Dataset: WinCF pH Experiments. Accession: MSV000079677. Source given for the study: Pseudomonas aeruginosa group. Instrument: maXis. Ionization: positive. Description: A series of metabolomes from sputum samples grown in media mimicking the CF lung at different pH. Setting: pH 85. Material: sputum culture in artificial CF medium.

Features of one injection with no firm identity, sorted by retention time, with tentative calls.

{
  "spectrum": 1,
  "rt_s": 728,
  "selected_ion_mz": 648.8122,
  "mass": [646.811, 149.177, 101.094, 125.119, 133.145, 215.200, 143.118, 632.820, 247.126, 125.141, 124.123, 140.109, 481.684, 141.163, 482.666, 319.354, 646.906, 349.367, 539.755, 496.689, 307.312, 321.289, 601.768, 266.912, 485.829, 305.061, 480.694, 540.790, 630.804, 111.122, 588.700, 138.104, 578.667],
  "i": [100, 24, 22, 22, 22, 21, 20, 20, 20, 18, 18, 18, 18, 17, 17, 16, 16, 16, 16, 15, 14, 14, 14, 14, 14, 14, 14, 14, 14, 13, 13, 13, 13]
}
Precursor loses H2O to 630.804. By mass alone: 143.118 C7H15N2O+, 141.163 C10H21+, 133.145 C5H17N4+. No confident formula. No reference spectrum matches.

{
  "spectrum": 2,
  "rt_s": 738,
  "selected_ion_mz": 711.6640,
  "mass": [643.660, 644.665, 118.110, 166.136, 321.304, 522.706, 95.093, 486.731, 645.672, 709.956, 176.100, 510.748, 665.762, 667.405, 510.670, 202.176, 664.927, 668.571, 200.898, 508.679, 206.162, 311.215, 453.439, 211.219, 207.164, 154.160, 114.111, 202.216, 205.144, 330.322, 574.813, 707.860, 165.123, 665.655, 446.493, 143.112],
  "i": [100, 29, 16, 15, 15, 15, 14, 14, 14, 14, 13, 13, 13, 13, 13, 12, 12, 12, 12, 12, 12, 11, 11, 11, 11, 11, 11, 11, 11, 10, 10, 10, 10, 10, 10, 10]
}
Precursor loses CH2O2 to 665.655. By mass alone: 165.123 C6H17N2O3+. No confident formula. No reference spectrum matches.

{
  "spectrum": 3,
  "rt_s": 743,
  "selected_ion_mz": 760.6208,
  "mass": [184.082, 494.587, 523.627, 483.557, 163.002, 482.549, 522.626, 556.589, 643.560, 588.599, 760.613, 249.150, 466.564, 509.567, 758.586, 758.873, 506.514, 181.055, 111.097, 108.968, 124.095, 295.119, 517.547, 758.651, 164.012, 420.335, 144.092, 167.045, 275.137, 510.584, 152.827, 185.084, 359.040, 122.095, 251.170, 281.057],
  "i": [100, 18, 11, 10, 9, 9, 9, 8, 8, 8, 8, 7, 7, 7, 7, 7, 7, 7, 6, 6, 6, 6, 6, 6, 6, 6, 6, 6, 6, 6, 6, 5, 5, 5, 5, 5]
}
Best ion formula, uncertain: C43H87NO7P+.

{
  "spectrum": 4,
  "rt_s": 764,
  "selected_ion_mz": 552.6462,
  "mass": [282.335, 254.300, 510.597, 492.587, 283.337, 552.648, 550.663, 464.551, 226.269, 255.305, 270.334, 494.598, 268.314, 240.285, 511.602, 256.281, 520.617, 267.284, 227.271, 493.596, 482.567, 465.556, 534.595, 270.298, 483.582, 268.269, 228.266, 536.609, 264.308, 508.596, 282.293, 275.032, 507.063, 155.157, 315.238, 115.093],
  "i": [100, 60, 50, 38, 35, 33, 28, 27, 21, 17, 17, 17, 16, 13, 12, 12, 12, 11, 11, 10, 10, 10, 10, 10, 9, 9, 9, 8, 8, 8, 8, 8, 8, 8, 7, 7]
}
Precursor loses CH4O to 520.617, C3H6 to 510.597. No confident formula. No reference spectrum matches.

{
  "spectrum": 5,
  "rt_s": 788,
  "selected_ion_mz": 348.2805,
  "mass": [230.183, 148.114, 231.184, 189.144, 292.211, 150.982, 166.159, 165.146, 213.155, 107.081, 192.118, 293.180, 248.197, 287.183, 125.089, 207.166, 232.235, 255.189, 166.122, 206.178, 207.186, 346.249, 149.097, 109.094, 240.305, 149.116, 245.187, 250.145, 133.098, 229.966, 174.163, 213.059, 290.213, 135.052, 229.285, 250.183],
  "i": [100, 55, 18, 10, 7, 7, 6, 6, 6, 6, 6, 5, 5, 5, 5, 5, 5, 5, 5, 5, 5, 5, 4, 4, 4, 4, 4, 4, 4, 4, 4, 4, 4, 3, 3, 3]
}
By mass alone: 107.081 C3H11N2O2+. No confident formula. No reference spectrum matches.
